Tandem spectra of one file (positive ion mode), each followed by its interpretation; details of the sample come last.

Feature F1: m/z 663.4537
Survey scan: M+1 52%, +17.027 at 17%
663.4530 58 C42H64O4P+ (precursor)
608.3934 11
607.3905 100 C38H56O4P+ loss of C4H8
552.3311 5
551.3278 60 C34H48O4P+
495.2654 15 C30H40O4P+
What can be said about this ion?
Likely Tris(2,4-di-tert-butylphenyl)phosphate, CC(C)(C)c1ccc(OP(=O)(Oc2ccc(C(C)(C)C)cc2C(C)(C)C)Oc2ccc(C(C)(C)C)cc2C(C)(C)C)c(C(C)(C)C)c1 (C42H63O4P, [M+H]+). RT 16.9 min. Energy setting: 20.
Structure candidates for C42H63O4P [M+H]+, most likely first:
- Tris(2,4-di-tert-butylphenyl)phosphate, CC(C)(C)c1ccc(OP(=O)(Oc2ccc(C(C)(C)C)cc2C(C)(C)C)Oc2ccc(C(C)(C)C)cc2C(C)(C)C)c(C(C)(C)C)c1: 78%
- none of these: 22%

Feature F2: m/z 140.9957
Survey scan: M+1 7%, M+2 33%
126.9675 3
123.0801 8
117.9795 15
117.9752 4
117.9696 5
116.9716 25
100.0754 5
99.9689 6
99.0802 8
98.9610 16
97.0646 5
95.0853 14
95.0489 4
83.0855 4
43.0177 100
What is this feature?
Mass differences fit H3PO4 to 43.0177. Low-mass fragments fit 43.0177 C2H3O+. No formula scored well. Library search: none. RT 16.9 min. Energy setting: 20.

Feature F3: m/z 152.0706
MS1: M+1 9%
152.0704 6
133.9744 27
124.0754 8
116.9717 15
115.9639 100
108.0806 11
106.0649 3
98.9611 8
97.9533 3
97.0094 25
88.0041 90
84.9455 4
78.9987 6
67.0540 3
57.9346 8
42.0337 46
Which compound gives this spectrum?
Ion formula probably C8H10NO2+. Some main peaks are unassigned, so the spectrum may be mixed. RT 16.9 min. Energy setting: 45.

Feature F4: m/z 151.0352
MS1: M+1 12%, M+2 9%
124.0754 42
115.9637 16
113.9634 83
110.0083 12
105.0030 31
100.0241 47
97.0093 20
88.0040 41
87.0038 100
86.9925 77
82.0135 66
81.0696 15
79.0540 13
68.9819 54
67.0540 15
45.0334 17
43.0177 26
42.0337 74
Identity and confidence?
Reads as magnesium adduct ion (MgC5H7N2O2+). A better scan would help confirm this. RT 16.9 min. Energy setting: 35.

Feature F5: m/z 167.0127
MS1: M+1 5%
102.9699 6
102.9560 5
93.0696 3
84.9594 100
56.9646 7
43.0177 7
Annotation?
Reads as calcium adduct ion (CaC5H7N2O2+). RT 16.9 min. Energy setting: 35.

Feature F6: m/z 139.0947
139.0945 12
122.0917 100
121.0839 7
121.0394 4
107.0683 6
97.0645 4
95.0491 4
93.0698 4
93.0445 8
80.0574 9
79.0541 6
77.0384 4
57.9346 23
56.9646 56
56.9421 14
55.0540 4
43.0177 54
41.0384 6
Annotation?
Ion formula C8H12NO+; adduct and structure open. The selected precursor is its M+1 isotope peak. The spectrum may be mixed. RT 17.0 min. Energy setting: 45.

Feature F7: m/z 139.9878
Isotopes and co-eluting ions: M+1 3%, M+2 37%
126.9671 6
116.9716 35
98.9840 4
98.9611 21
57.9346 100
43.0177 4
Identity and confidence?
Reads as inorganic or metal-containing ion. RT 17.0 min. Energy setting: 35.

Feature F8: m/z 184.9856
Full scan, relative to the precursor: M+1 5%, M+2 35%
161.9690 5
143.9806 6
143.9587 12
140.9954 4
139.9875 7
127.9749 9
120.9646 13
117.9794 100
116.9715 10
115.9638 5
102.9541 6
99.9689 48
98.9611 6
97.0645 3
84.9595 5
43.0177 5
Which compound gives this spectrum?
Reads as inorganic or metal-containing ion. RT 17.0 min. Energy setting: 20.

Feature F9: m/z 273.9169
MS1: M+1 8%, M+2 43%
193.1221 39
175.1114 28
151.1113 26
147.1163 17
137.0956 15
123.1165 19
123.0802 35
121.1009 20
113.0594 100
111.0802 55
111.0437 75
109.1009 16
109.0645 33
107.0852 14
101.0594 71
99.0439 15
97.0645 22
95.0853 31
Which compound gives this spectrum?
No formula scored well. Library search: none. RT 17.0 min. Energy setting: 35.

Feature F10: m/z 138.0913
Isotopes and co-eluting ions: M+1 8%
138.0910 100 C8H12NO+ (precursor)
121.0883 6 C8H11N+•
97.0645 1 C6H9O+ loss of C2H3N
What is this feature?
Ion C8H12NO+, likely [M+H]+ of C8H11NO; structure open. A better scan would help confirm this. RT 17.0 min. Energy setting: 20.

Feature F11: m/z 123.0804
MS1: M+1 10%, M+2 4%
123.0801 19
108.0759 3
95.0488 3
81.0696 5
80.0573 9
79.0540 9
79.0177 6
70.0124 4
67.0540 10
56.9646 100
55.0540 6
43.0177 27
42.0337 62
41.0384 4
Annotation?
Ion C8H11O+, likely [M+H]+ of C8H10O; structure open. Some main peaks are unassigned, so the spectrum may be mixed. RT 17.0 min. Energy setting: 45.

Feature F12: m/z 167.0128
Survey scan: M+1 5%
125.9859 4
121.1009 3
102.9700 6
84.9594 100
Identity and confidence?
Reads as calcium adduct ion (CaC5H7N2O2+). RT 17.0 min. Energy setting: 20.

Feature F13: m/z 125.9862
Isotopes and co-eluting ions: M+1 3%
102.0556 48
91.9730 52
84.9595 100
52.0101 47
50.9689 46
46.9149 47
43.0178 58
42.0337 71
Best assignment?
Reads as inorganic or metal-containing ion. A better scan would help confirm this. RT 17.0 min. Energy setting: 35.

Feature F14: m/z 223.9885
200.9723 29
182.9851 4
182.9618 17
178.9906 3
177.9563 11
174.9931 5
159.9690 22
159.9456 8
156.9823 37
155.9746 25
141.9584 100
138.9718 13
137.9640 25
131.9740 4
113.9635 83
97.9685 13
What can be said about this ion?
Reads as inorganic or metal-containing ion. RT 17.1 min. Energy setting: 20.

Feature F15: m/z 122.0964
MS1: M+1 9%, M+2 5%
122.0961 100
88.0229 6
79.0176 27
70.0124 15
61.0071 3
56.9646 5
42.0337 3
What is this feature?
Ion formula C8H12N+; adduct and structure open. A better scan would help confirm this. RT 17.1 min. Energy setting: 20.

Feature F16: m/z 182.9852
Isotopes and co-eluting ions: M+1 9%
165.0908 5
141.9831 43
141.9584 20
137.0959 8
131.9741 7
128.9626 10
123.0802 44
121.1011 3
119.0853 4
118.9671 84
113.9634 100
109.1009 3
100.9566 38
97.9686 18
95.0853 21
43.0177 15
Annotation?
Reads as inorganic or metal-containing ion. RT 17.1 min. Energy setting: 20.

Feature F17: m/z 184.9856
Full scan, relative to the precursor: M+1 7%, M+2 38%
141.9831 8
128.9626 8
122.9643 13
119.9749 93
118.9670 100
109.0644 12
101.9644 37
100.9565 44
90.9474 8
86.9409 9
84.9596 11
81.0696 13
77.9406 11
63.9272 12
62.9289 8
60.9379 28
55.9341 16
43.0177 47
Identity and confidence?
Reads as inorganic or metal-containing ion. RT 17.1 min. Energy setting: 35.

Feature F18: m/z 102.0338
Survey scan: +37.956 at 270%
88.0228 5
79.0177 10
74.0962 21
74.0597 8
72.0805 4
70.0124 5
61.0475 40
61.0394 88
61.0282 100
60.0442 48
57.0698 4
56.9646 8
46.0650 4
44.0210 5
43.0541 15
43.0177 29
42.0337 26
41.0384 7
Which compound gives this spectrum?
No formula scored well. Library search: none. RT 17.1 min. Energy setting: 20.

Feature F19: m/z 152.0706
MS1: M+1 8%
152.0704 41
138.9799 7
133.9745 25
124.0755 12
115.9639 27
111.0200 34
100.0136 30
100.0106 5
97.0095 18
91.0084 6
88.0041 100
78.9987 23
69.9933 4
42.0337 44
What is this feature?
Ion formula probably C8H10NO2+. A better scan would help confirm this. Some main peaks are unassigned, so the spectrum may be mixed. RT 17.2 min. Energy setting: 20.

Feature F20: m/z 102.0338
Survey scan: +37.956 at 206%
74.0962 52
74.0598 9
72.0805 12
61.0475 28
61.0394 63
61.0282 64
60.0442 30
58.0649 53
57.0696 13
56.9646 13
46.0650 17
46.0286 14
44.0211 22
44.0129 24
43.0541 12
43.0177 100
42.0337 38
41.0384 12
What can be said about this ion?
No formula scored well. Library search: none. RT 17.2 min. Energy setting: 35.

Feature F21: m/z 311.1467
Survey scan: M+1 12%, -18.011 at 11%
311.1465 100 C14H24NaO6+ (precursor)
237.1096 50 C11H18NaO4+ loss of C3H6O2
195.0999 9
193.0832 39 C9H14NaO3+
181.0833 23 C8H14NaO3+
179.0677 14 C8H12NaO3+
139.0745 8 C8H11O2+
137.0959 9 C9H13O+
137.0571 15 C6H10NaO2+
123.1166 9 C9H15+
123.0801 31 C8H11O+
123.0414 59 C5H8NaO2+
113.0590 8 C6H9O2+
111.0804 7 C7H11O+
109.1009 15 C8H13+
99.0439 16 C5H7O2+
97.0647 10 C6H9O+
95.0854 8 C7H11+
Best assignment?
Ion C14H24NaO6+, likely [M+Na]+ of C14H24O6; structure open. RT 17.2 min. Energy setting: 20.

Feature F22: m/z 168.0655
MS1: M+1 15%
168.0653 100 C8H10NO3+ (precursor)
151.0626 34 C8H9NO2+•
150.0547 36 C8H8NO2+ loss of H2O
140.0704 11 C7H10NO2+ loss of CO
126.9717 52
124.0755 49 C7H10NO+ loss of CO2
122.0598 69 C7H8NO+ loss of CH2O2
112.9761 16
108.9612 12
106.0649 80 C7H8N+ loss of CH2O3
103.9558 24
94.0649 49 C6H8N+ loss of C2H2O3
85.9452 61
84.9595 34
79.0540 44 C6H7+ loss of C2H3NO3
67.9346 91
53.0384 12 C4H5+
43.0177 18 C2H3O+
Identity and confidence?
Ion formula C8H10NO3+; adduct and structure open. RT 17.2 min. Energy setting: 35.

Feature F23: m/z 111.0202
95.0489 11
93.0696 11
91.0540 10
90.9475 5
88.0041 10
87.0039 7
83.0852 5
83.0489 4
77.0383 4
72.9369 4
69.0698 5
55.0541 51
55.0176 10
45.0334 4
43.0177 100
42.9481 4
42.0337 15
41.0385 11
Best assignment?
Low-mass fragments fit 55.0176 C3H3O+, 43.0177 C2H3O+. No formula scored well. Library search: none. RT 17.3 min. Energy setting: 35.

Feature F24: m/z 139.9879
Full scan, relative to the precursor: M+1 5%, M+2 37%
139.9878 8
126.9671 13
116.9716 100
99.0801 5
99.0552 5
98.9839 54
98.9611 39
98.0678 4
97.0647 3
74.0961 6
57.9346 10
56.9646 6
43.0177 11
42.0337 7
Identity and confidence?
Reads as inorganic or metal-containing ion. RT 17.3 min. Energy setting: 20.

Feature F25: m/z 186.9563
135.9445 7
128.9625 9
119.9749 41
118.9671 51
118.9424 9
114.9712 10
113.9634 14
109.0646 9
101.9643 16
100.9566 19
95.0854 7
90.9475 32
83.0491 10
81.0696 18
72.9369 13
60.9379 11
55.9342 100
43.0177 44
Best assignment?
Reads as inorganic or metal-containing ion. RT 17.3 min. Energy setting: 35.

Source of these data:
Organism or sample type: Homo sapiens
Acquired on: Thermo Orbitrap Fusion Lumos Tribrid
Material: CAR-T cells
Treatment: untreated control
Health: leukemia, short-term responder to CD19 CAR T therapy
Method: reversed-phase positive mode
Sample metadata: outcome: Short term responders
Title: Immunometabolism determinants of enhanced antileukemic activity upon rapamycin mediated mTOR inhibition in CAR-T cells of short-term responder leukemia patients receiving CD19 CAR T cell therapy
